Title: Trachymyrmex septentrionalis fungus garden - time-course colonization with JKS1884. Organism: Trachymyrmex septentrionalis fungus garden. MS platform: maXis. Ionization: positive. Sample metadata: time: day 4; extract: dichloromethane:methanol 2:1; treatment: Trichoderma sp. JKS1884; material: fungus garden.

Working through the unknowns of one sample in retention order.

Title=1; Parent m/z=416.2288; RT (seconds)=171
[102.096,566],
[110.075,547],
[123.119,490],
[145.052,2024] = C9H7NO+•,
[146.052,454],
[159.068,1649] = C10H9NO+•,
[159.117,478],
[171.154,581],
[173.129,1326],
[187.143,454],
[189.124,397],
[197.127,526],
[201.125,915],
[202.108,9999] = C9H16NO4+,
[203.111,1238],
[215.140,612],
[216.123,5190] = C10H18NO4+,
[217.130,1006],
[220.105,588],
[228.124,893] = C11H18NO4+ (C9H16O4 lost),
[248.115,612] = C10H18NO6+ (C10H16O2 lost),
[416.228,662] = C20H34NO8+ precursor
Call: Ion C20H34NO8+, likely [M+H]+ of C20H33NO8; structure open. This scan alone may not settle the call. Confidence 0.92.
Ranked candidates for C20H33NO8 [M+H]+: COC(=O)CCC(=O)OCCN1C(C)(C)CC(OC(=O)CCC(=O)O)CC1(C)C (in silico): 0.16; not listed: 0.84

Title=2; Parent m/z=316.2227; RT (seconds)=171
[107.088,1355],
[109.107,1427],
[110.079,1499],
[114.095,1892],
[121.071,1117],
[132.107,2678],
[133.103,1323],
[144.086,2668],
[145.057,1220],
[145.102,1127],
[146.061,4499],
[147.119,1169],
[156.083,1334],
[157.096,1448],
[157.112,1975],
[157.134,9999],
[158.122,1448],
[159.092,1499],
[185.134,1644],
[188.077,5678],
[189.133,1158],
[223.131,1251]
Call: No confident match or formula.

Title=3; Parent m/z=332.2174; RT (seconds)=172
[105.073,828],
[110.074,656],
[116.077,662],
[128.111,926],
[131.087,993],
[132.107,735],
[147.048,1030],
[147.121,742],
[158.064,815],
[159.123,1122],
[171.117,767] = C13H15+ (C2H15N3O5 lost),
[173.133,9999] = C13H17+ (C2H13N3O5 lost),
[174.133,1961],
[178.056,883],
[185.066,613],
[186.109,656],
[187.150,662] = C14H19+ (CH11N3O5 lost),
[201.123,1018] = C9H17N2O3+ (C6H13NO2 lost),
[210.141,680],
[237.137,962],
[279.148,858],
[332.219,815] = C15H30N3O5+ precursor
Call: Best ion formula, uncertain: C15H30N3O5+. Confidence 0.58.
Ranked candidates for C15H29N3O5 [M+H]+: Ser-Ile-Ile, CCC(C)C(NC(=O)C(NC(=O)C(N)CO)C(C)CC)C(=O)O: 0.14; Thr-Val-Ile, CCC(C)C(NC(=O)C(NC(=O)C(N)C(C)O)C(C)C)C(=O)O: 0.11; Thr-Val-Leu, CC(C)CC(NC(=O)C(NC(=O)C(N)C(C)O)C(C)C)C(=O)O: 0.09; Ser-Leu-Leu, CC(C)CC(NC(=O)C(CC(C)C)NC(=O)C(N)CO)C(=O)O: 0.08; Ser-Ile-Leu, CCC(C)C(NC(=O)C(N)CO)C(=O)NC(CC(C)C)C(=O)O: 0.06; not listed: 0.52

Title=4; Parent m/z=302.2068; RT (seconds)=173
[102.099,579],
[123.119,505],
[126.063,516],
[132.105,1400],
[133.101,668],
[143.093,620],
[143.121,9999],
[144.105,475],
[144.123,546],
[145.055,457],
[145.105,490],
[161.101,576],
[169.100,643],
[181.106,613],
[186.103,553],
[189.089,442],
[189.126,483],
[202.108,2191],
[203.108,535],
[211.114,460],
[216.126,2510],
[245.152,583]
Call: Ion C14H28N3O4+, likely [M+H]+ of C14H27N3O4; structure open. Some main peaks are unassigned, so the spectrum may be mixed.

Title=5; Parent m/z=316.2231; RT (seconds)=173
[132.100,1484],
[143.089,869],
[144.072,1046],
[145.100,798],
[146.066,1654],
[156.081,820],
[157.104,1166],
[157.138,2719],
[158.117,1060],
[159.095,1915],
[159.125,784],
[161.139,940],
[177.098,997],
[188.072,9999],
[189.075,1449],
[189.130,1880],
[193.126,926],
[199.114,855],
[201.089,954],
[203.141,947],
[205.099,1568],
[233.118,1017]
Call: Best ion formula, uncertain: C15H30N3O4+. The call may need more than this one scan. Some main peaks are unassigned, so the spectrum may be mixed.

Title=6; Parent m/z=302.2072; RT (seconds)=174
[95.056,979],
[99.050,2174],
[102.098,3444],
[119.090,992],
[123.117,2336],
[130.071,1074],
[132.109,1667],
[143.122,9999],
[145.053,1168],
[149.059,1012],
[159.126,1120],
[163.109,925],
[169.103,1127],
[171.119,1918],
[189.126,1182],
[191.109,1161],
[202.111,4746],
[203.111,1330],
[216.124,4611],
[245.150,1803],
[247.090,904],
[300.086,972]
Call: Best ion formula, uncertain: C14H28N3O4+. This scan alone may not settle the call. Some main peaks are unassigned, so the spectrum may be mixed.

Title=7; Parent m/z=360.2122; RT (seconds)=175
[96.088,398],
[110.027,341],
[120.085,509],
[130.090,415],
[132.106,897],
[138.097,423],
[141.107,1424],
[155.121,530],
[156.106,2976],
[157.109,310],
[166.088,304],
[183.117,1130] = C14H15+ (C2H15N3O6 lost),
[184.097,690] = C9H14NO3+ (C7H16N2O3 lost),
[187.109,478] = C8H15N2O3+ (C8H15NO3 lost),
[200.139,1167] = C9H18N3O2+ (C7H12O4 lost),
[201.125,9999] = C9H17N2O3+ (C7H13NO3 lost),
[202.127,1027],
[212.095,463],
[228.135,589] = C10H18N3O3+ (C6H12O3 lost),
[251.141,310],
[263.141,756] = C14H19N2O3+ (C2H11NO3 lost),
[295.137,341]
Call: Ion C16H30N3O6+, likely [M+H]+ of C16H29N3O6; structure open. Confidence 0.72.

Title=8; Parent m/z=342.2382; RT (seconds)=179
[116.080,920],
[131.087,774],
[132.102,1332] = C6H14NO2+,
[135.121,831],
[136.072,984] = C3H10N3O3+,
[157.105,839],
[177.121,799],
[183.149,4890] = C10H19N2O+ (C7H13NO3 lost),
[185.094,871],
[185.168,4133],
[187.114,896] = C13H15O+ (C4H17N3O3 lost),
[188.149,847],
[196.105,1388],
[199.117,1001],
[199.184,1404],
[205.124,936],
[211.141,815],
[213.160,1186] = C11H21N2O2+ (C6H11NO2 lost),
[229.156,9999] = C11H21N2O3+ (C6H11NO lost),
[230.163,1509],
[241.119,912] = C11H17N2O4+ (C6H15N lost),
[245.185,1799]
Call: Ion C17H32N3O4+, likely [M+H]+ of C17H31N3O4; structure open. Confidence 0.82.
Ranked candidates for C17H31N3O4 [M+H]+: diprotin A, CCC(C)C(N)C(=O)N1CCCC1C(=O)NC(C(=O)O)C(C)CC: 0.15; Pro-Ile-Ile, CCC(C)C(NC(=O)C(NC(=O)C1CCCN1)C(C)CC)C(=O)O: 0.08; Leu-Pro-Ile, CCC(C)C(NC(=O)C1CCCN1C(=O)C(N)CC(C)C)C(=O)O: 0.04; not listed: 0.73

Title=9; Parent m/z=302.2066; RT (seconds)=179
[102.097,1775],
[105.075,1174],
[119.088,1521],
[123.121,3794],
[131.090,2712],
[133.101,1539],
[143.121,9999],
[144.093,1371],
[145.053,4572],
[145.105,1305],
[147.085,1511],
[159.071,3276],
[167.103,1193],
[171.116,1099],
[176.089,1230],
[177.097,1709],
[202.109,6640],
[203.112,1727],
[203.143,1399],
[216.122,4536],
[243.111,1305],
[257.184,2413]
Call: Best ion formula, uncertain: C14H28N3O4+. This scan alone may not settle the call.

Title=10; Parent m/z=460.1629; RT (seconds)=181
[130.053,5488],
[131.091,1545],
[157.106,1288] = C9H17S+,
[159.077,1520],
[171.119,1450] = C13H15+,
[173.134,1211] = C13H17+,
[175.077,2346] = C11H11O2+,
[177.094,1249],
[199.112,3693] = C14H15O+,
[201.129,2073] = C14H17O+,
[203.071,6240] = C12H11O3+,
[217.122,3266] = C14H17O2+,
[221.082,9999] = C12H13O4+,
[222.087,1545],
[227.107,2066] = C15H15O2+,
[231.087,2219] = C10H15O6+,
[235.046,2023] = C8H11O8+,
[245.117,3708],
[246.128,1193] = C18H16N+,
[249.096,1809] = C14H17O2S+,
[263.129,1787] = C15H19O4+ (C5H11NO5S lost),
[277.089,1806] = C18H13O3+ (C2H17NO6S lost)
Call: Best ion formula, uncertain: C20H30NO9S+. Confidence 0.51.

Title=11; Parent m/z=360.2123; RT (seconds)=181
[114.131,574],
[120.084,438],
[127.090,352],
[132.107,345],
[138.096,359],
[141.106,1805],
[146.119,428] = C7H16NO2+,
[156.105,1598],
[171.117,307],
[183.116,997],
[184.098,765] = C9H14NO3+ (C7H16N2O3 lost),
[185.094,311],
[186.126,443],
[201.125,9999] = C9H17N2O3+ (C7H13NO3 lost),
[202.127,937],
[221.081,413],
[222.084,522]
Call: Ion C16H30N3O6+, likely [M+H]+ of C16H29N3O6; structure open. Confidence 0.71.

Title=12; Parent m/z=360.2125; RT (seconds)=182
[111.087,785],
[133.102,767] = C10H13+,
[138.093,989] = C8H12NO+,
[141.105,3344],
[143.122,2145],
[146.122,704],
[156.106,1495],
[157.103,878] = C12H13+,
[169.101,859],
[172.116,717],
[173.105,846],
[183.117,2510] = C14H15+ (C2H15N3O6 lost),
[184.095,1285] = C4H14N3O5+ (C12H16O lost),
[186.125,754] = C8H16N3O2+ (C8H14O4 lost),
[187.107,976],
[201.123,9999] = C9H17N2O3+ (C7H13NO3 lost),
[202.128,1291],
[214.089,729] = C13H12NO2+ (C3H18N2O4 lost),
[239.149,735] = C10H23O6+ (C6H7N3 lost),
[246.123,1224],
[257.164,1008],
[269.126,989]
Call: Best ion formula, uncertain: C16H30N3O6+. This scan alone may not settle the call. Confidence 0.81.

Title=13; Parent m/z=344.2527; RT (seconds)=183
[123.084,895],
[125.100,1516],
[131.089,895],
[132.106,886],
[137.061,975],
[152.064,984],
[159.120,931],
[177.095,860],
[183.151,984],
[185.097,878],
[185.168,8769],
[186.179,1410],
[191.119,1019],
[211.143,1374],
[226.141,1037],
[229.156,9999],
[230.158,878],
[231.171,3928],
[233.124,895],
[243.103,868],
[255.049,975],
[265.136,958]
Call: Best ion formula, uncertain: C17H34N3O4+. This scan alone may not settle the call.

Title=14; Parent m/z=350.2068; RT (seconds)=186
[120.084,1661],
[123.122,3091],
[145.054,2208] = C9H7NO+•,
[157.136,4843],
[159.070,2418] = C10H9NO+•,
[159.125,1033],
[166.086,2261] = C9H12NO2+ (C9H16N2O2 lost),
[185.131,1841],
[191.118,1033] = C11H15N2O+ (C7H13NO3 lost),
[199.113,1183] = C14H15O+ (C4H13N3O3 lost),
[202.109,9999] = C9H16NO4+ (C9H12N2 lost),
[203.122,1235],
[211.111,1235],
[216.126,3794] = C13H16N2O+•,
[222.041,1280],
[227.141,2695] = C11H19N2O3+ (C7H9NO lost),
[237.121,1369],
[291.156,1055],
[317.174,1429] = C17H23N3O3+•,
[324.215,1467],
[334.202,1041],
[350.207,1085] = C18H28N3O4+ precursor
Call: Best ion formula, uncertain: C18H28N3O4+. This scan alone may not settle the call. Confidence 0.74.
Ranked candidates for C18H27N3O4 [M+H]+: Ala-Phe-Leu, CC(C)CC(NC(=O)C(Cc1ccccc1)NC(=O)C(C)N)C(=O)O: 0.09; Ala-Phe-Ile, CCC(C)C(NC(=O)C(Cc1ccccc1)NC(=O)C(C)N)C(=O)O: 0.05; not listed: 0.86

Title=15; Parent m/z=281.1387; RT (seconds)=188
[105.076,1553],
[117.073,1321],
[129.074,1182],
[131.090,3095],
[147.085,2080],
[149.099,1809],
[156.094,1133] = C12H12+•,
[157.102,1721] = C12H13+ (C3H8O5 lost),
[159.083,1421],
[171.118,1875] = C13H15+ (C2H6O5 lost),
[175.077,9999] = C11H11O2+ (C4H10O3 lost),
[177.094,2451],
[181.102,1119] = C14H13+ (CH8O5 lost),
[189.128,1627] = C13H17O+ (C2H4O4 lost),
[199.113,2746] = C14H15O+ (CH6O4 lost),
[203.071,7192] = C12H11O3+ (C3H10O2 lost),
[203.107,1286] = C13H15O2+ (C2H6O3 lost),
[217.122,1644],
[221.082,5380] = C12H13O4+ (C3H8O lost),
[222.087,1321],
[227.108,1327] = C15H15O2+ (3 H2O lost),
[245.116,1312]
Call: Ion C15H21O5+, likely [M+H]+ of C15H20O5; structure open. Likely class: Prenol lipids. Confidence 0.75.
Ranked candidates for C15H20O5 [M+H]+: Koningic acid, CC(C)C1CCC2(CO2)C2C(=O)OCC(C(=O)O)=CC12: 0.15; CC(C)C1CCC2=C(C(=O)OC2)C1C=C(CO)C(=O)O: 0.12; not listed: 0.73

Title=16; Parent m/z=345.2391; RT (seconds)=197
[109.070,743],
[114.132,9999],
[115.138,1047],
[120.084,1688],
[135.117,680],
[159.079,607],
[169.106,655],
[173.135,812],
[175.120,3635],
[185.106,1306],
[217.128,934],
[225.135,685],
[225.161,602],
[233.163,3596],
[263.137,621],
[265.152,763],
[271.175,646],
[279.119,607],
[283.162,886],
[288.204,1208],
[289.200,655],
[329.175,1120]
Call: Small ions: 173.135 C13H17+, 135.117 C10H15+.

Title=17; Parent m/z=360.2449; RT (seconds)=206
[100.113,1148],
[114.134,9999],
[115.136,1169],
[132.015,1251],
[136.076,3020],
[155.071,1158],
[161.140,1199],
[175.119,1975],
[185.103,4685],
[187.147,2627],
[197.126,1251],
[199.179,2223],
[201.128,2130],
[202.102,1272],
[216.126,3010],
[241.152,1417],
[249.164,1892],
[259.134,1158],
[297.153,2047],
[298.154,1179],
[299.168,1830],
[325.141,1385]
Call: Small ions: 161.140 C6H17N4O+, 100.113 C6H14N+.

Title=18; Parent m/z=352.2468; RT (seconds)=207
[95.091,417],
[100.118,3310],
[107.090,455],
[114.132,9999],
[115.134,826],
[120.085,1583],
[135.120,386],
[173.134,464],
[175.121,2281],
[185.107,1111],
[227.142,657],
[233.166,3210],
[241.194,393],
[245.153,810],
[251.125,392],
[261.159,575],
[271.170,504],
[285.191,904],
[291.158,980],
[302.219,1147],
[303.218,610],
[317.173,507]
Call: Best ion formula, uncertain: C20H34NO4+. This scan alone may not settle the call. Some main peaks are unassigned, so the spectrum may be mixed.

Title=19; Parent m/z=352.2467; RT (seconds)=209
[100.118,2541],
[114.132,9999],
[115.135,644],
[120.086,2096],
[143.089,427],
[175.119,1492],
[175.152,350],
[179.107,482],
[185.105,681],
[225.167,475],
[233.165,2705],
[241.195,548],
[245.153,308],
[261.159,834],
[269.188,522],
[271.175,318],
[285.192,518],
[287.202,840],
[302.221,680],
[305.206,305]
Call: Best ion formula, uncertain: C20H34NO4+. This scan alone may not settle the call. Some main peaks are unassigned, so the spectrum may be mixed.

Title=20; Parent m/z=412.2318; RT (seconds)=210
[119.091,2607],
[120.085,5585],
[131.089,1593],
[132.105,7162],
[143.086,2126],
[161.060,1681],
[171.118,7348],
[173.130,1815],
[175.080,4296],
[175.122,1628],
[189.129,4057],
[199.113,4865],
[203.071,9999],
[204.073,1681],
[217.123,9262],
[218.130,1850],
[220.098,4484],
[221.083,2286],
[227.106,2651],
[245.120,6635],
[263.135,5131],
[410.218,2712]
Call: Best ion formula, uncertain: C21H34NO7+. This scan alone may not settle the call.

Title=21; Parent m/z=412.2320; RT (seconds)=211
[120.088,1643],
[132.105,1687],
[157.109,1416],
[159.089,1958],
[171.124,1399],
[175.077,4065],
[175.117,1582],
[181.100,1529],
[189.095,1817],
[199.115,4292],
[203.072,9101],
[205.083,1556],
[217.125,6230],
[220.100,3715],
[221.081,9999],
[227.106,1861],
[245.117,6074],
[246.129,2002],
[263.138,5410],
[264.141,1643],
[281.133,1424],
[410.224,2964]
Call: Best ion formula, uncertain: C21H34NO7+.

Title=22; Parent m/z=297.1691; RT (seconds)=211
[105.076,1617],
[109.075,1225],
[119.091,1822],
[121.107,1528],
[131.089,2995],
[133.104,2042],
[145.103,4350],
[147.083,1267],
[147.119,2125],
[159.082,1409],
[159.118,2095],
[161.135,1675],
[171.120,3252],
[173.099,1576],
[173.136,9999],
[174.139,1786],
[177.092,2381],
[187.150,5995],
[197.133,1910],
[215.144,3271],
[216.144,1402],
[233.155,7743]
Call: Best ion formula, uncertain: C16H25O5+. This scan alone may not settle the call. Some main peaks are unassigned, so the spectrum may be mixed.
